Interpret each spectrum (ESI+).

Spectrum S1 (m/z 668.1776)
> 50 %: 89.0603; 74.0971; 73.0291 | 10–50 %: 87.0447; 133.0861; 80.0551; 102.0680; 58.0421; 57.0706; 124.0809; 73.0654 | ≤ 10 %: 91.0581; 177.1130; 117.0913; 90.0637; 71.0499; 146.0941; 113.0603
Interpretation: Low-mass fragments fit 133.0861 C6H13O3+, 117.0913 C6H13O2+, 89.0603 C4H9O2+, 87.0447 C4H7O2+, 74.0971 C4H12N+, 73.0654 C4H9O+, 73.0291 C3H5O2+, 57.0706 C4H9+. Candidate ion formulas, none certain: C36H30NO12+ (83% of fragment height). RT = 7.5 min

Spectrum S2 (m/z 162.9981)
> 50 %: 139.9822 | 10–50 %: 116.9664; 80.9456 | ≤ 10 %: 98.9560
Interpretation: Likely inorganic or metal-containing ion. Confidence 0.80. RT = 7.5 min

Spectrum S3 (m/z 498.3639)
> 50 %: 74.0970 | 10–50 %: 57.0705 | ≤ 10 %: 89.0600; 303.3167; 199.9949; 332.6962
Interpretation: Best ion formula, uncertain: C24H52NO9+. The call may need more than this one scan. Confidence 0.79. RT = 7.6 min

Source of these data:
MS platform: Q Exactive HF
Sample: run type: blank
Title: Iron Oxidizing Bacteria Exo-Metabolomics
Tags: Non-targeted Metabolomics, Iron Oxidizing Bacteria, Exo-Metabolome
